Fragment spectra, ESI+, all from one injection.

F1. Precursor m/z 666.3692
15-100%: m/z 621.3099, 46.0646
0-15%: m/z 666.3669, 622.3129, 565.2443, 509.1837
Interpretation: Neutral losses: C2H7N to 621.3099. Low-mass fragments fit 46.0646 C2H8N+. Formula: undetermined. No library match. Elutes at 6.1 min.

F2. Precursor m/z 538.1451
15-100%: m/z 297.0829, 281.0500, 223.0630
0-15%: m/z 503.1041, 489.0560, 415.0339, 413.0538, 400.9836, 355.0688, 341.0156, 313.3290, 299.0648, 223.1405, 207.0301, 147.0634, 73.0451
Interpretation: Likely siloxane background ion. Elutes at 6.4 min.

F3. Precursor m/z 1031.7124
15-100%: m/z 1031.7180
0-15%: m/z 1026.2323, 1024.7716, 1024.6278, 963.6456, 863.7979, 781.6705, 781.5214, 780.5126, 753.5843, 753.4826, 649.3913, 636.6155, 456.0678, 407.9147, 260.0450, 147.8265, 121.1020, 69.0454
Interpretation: Neutral losses: C5H8 to 963.6456. Low-mass fragments fit 121.1020 C9H13+, 69.0454 C3H5N2+. Formula: undetermined. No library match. Elutes at 6.9 min.

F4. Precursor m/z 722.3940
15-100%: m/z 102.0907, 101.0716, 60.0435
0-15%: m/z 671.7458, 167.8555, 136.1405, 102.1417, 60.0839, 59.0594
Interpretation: Low-mass fragments fit 101.0716 C4H9N2O+, 60.0435 C2H6NO+, 59.0594 C2H7N2+. Formula: undetermined. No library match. Elutes at 7.2 min.

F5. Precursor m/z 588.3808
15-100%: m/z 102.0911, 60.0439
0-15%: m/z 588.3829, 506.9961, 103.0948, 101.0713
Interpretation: Low-mass fragments fit 101.0713 C4H9N2O+, 60.0439 C2H6NO+. Formula: undetermined. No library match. Elutes at 8.2 min.

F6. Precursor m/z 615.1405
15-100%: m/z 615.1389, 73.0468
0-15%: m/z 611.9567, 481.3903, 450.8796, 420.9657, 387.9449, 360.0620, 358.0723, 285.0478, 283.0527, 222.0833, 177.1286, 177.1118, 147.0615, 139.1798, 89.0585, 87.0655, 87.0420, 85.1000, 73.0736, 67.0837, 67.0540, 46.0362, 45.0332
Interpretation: Low-mass fragments fit 89.0585 C4H9O2+, 85.1000 C6H13+, 67.0540 C5H7+, 45.0332 C2H5O+. Formula: undetermined. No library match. Elutes at 8.8 min.

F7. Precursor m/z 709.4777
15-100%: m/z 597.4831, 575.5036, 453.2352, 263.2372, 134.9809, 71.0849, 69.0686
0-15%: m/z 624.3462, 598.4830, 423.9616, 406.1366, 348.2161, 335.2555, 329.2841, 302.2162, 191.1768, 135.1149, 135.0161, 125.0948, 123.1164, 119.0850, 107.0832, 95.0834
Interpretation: Likely CCCCCC=CCC=CCCCCCCCC(=O)OC(COC(=O)CCCCCCCCCCCCCCC)COP(=O)(O)OC or a close isomer (C38H71O8P, [M+Na]+). Elutes at 9.3 min.
Possible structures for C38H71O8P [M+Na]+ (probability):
- CCCCCC=CCC=CCCCCCCCC(=O)OC(COC(=O)CCCCCCCCCCCCCCC)COP(=O)(O)OC (0.19)
- CCCC=CCC=CCCCCCCCC(=O)OC(COC(=O)CCCCCCCCCCCCCCCCC)COP(=O)(O)OC (0.09)
- CCCCC=CCCCCCCCCCC(=O)OC(COC(=O)CCCCCCCCCC=CCCCCCC)COP(=O)(O)OC (0.04)
- other (0.68)
Peak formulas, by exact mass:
- 69.0686: C5H9+
- 71.0849: C5H11+
- 123.1164: C9H15+
- 125.0948: C8H13O+
- 134.9809: CH5NaO4P+
- 263.2372: C18H31O+
- 329.2841: C23H37O+
- 453.2352: C22H39NaO6P+

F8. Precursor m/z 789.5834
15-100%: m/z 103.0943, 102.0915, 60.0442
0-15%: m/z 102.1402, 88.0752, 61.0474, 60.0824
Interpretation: Low-mass fragments fit 88.0752 C4H10NO+, 60.0442 C2H6NO+. Formula: undetermined. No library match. Elutes at 9.7 min.

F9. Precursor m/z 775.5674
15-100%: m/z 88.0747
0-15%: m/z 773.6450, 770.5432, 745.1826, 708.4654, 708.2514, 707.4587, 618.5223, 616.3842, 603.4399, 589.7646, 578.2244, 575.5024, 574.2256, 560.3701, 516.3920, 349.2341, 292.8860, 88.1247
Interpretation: Tentatively the lipid PS 36:0 (C42H82NO10P, [M+H-H2O]+). The selected precursor is its M+1 isotope peak. Elutes at 9.8 min.

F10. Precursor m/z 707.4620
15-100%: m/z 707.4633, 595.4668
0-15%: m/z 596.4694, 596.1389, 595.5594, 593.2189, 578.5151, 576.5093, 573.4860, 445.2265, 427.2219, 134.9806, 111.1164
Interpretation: C40H68O8P+; most likely C40H67O8P as [M+H]+. No structure assigned. Elutes at 9.8 min.
Possible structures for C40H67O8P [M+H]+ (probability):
- CCC=CCC=CCC=CCC=CCCCCC(=O)OC(COC(=O)CCCCCCCC=CCC=CCCCCC)COP(=O)(O)OC (0.10)
- CCC=CCC=CCC=CCC=CCC=CCCCCCC(=O)OC(COC(=O)CCCCCCCC=CCCCC)COP(=O)(O)OC (0.09)
- CCC=CCC=CCC=CCCCCCCCCCC(=O)OC(COC(=O)CCCCCC=CCC=CCC=CCC)COP(=O)(O)OC (0.09)
- CCC=CCC=CCC=CCCCCCCCC(=O)OCC(COP(=O)(O)OC)OC(=O)CCCCCCCC=CCC=CCC=CCC (0.08)
- CCC=CCC=CCC=CCC=CCCCCCCC(=O)OC(COC(=O)CCCCCCCC=CCC=CCCC)COP(=O)(O)OC (0.08)
- other (0.56)
Peak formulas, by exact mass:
- 111.1164: C8H15+
- 427.2219: C22H36O6P+
- 573.4860: C37H65O4+
- 707.4633: precursor

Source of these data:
Source: Thapsia garganica
Preparation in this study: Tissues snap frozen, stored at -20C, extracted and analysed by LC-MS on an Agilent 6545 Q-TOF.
Study: Thapsia Chemical Defense
Keywords: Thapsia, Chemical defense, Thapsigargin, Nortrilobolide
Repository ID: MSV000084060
